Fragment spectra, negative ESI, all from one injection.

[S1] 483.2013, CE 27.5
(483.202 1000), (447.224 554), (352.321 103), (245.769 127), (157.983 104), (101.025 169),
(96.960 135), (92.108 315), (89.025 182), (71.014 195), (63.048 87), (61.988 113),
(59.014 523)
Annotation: Fragments with one fitting formula: 101.025 C4H5O3-, 89.025 C3H5O3-, 71.014 C3H3O2-, 59.014 C2H3O2-. Possible markers: 89.025 (lactate).

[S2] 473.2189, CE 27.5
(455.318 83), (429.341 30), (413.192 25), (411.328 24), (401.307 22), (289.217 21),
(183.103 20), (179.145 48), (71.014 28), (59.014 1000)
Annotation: Ranked ion formulas (unconfirmed): C26H33O8- (62% of fragment height). Fragments with one fitting formula: 59.014 C2H3O2-.

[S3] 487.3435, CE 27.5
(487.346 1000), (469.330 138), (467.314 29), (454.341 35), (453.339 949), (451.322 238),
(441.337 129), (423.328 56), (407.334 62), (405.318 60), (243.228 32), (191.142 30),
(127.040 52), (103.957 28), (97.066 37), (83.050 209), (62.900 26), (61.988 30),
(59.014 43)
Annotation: Ion formula C30H47O5-; adduct and structure open.

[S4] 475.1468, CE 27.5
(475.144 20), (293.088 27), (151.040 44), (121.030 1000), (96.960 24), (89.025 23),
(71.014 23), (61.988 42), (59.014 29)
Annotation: C20H27O13-; most likely C18H24O11 as [M+CH3COO]-. No structure assigned.
Annotated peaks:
121.030 = C7H5O2-
151.040 = C8H7O3-
475.144 = C20H27O13- (precursor)
Chance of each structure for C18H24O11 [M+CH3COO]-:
O=C(OC1OC(COC2OCC(O)C(O)C2O)C(O)C(O)C1O)c1ccccc1 (0.49)
Paeonicluside, O=Cc1ccccc1OC1OC(COC2OCC(O)C(O)C2O)C(O)C(O)C1O (0.03)
none of these (0.48)

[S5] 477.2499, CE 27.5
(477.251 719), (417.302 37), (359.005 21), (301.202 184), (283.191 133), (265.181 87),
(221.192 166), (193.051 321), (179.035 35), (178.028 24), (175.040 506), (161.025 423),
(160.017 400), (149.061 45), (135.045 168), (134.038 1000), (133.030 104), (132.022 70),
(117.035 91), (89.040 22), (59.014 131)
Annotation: Ion formula probably C27H33N4O4-.
Annotated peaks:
59.014 = C2H3O2-
117.035 = C8H5O-
133.030 = C8H5O2-
134.038 = C8H6O2-•
135.045 = C8H7O2-
149.061 = C9H9O2-
161.025 = C9H5O3-
175.040 = C10H7O3-
193.051 = C10H9O4-
221.192 = C15H25O-
265.181 = C16H25O3-
283.191 = C16H27O4-
477.251 = C27H33N4O4- (precursor)

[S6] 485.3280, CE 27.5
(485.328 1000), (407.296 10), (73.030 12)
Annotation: Ion formula C30H45O5-; adduct and structure open.
Annotated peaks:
73.030 = C3H5O2-
407.296 = C28H39O2- loss of C2H6O3
485.328 = C30H45O5- (precursor)

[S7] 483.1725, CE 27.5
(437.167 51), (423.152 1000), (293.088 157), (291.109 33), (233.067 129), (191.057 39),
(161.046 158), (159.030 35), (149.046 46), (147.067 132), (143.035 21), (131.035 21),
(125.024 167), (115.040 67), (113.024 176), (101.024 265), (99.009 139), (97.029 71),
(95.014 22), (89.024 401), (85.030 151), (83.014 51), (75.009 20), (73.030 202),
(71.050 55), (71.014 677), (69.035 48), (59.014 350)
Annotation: Ranked ion formulas (unconfirmed): C19H31O14- (100% of fragment height); C20H27N4O10- (100% of fragment height). Under C19H31O14-: assigned ions: 437.167 C18H29O12-, 423.152 C17H27O12-, 293.088 C11H17O9-, 233.067 C9H13O7-, 161.046 C6H9O5-, 149.046 C5H9O5-, 147.067 C6H11O4-, 125.024 C6H5O3-, 115.040 C5H7O3-, 113.024 C5H5O3-, 101.024 C4H5O3-, 99.009 C4H3O3-, 97.029 C5H5O2-, 89.024 C3H5O3-, 85.030 C4H5O2-, 83.014 C4H3O2-, 73.030 C3H5O2-, 71.050 C4H7O-, 71.014 C3H3O2-, 69.035 C4H5O-, 59.014 C2H3O2-. Precursor loses C2H4O2 to 423.152.

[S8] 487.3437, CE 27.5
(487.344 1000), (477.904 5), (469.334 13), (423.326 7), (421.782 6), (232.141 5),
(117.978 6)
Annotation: Ion formula probably C30H47O5-.

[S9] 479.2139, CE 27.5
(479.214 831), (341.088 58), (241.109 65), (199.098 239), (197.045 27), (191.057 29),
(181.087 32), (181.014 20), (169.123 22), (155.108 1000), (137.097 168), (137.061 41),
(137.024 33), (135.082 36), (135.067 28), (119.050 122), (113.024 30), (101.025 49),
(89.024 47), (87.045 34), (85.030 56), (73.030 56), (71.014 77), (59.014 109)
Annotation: Ranked ion formulas (unconfirmed): C21H35O12- (93% of fragment height); C22H39O7S2- (96% of fragment height). Under C21H35O12-: peaks explained: 241.109 C12H17O5-, 199.098 C10H15O4-, 155.108 C9H15O2-, 137.097 C9H13O-, 137.061 C8H9O2-, 119.050 C8H7O-, 101.025 C4H5O3-, 89.024 C3H5O3-, 85.030 C4H5O2-, 73.030 C3H5O2-, 71.014 C3H3O2-, 59.014 C2H3O2-. Precursor loses C12H20O10 to 155.108.

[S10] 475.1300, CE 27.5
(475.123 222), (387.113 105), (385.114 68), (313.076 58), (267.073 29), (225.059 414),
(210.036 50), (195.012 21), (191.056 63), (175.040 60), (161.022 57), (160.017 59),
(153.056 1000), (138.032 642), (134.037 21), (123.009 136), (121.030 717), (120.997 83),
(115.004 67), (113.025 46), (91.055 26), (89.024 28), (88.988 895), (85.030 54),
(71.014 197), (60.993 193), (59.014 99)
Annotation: Fragments with one fitting formula: 153.056 C8H9O3-, 115.004 C4H3O4-, 85.030 C4H5O2-, 71.014 C3H3O2-, 59.014 C2H3O2-.

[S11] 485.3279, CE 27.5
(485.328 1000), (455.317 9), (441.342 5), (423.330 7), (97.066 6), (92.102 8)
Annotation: Ion formula probably C30H45O5-.

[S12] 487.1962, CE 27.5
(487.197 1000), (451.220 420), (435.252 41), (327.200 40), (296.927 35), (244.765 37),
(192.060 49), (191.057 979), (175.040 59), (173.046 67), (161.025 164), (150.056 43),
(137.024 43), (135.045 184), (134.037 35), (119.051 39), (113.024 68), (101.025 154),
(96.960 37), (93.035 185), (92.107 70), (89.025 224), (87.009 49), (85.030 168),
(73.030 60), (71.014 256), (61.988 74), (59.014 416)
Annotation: Precursor loses HCl to 451.220. Fragments with one fitting formula: 173.046 C7H9O5-, 113.024 C5H5O3-, 101.025 C4H5O3-, 93.035 C6H5O-, 89.025 C3H5O3-, 87.009 C3H3O3-, 85.030 C4H5O2-, 73.030 C3H5O2-, 71.014 C3H3O2-, 59.014 C2H3O2-. Possible markers: 93.035 (phenolate), 89.025 (lactate).

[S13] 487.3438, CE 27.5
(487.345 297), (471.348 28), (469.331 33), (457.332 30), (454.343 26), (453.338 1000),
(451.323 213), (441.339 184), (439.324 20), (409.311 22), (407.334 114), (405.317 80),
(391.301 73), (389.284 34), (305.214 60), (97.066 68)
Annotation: Ion formula C30H47O5-; adduct and structure open.

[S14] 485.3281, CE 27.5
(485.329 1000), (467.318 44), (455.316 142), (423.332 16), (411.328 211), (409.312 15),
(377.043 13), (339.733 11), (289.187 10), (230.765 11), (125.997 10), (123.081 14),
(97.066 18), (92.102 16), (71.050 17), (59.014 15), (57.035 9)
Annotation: Ion formula probably C30H45O5-.
Annotated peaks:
57.035 = C3H5O-
59.014 = C2H3O2-
71.050 = C4H7O-
97.066 = C6H9O-
123.081 = C8H11O-
409.312 = C28H41O2- loss of C2H4O3
411.328 = C28H43O2- loss of C2H2O3
455.316 = C29H43O4- loss of CH2O
467.318 = C30H43O4- loss of H2O
485.329 = C30H45O5- (precursor)

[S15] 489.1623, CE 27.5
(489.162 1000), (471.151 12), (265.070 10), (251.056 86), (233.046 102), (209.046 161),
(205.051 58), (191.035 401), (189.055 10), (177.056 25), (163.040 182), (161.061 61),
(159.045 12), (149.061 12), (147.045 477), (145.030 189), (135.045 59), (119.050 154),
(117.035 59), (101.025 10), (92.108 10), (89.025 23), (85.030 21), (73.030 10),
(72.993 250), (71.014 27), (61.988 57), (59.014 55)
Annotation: Ion formula probably C21H29O13-.
Annotated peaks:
59.014 = C2H3O2-
71.014 = C3H3O2-
72.993 = C2HO3-
85.030 = C4H5O2-
89.025 = C3H5O3-
117.035 = C8H5O-
119.050 = C8H7O-
135.045 = C8H7O2-
145.030 = C9H5O2-
147.045 = C9H7O2-
161.061 = C10H9O2-
163.040 = C9H7O3-
177.056 = C10H9O3-
191.035 = C10H7O4-
205.051 = C11H9O4-
209.046 = C10H9O5-
233.046 = C12H9O5-
251.056 = C12H11O6-
489.162 = C21H29O13- (precursor)

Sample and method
Species named by the depositors: Crataegus pinnatifida
Acquired on: Q Exactive
Data set: Reference metabolome of Crataegus pinnatifida, several tissues, redundant spectra removed
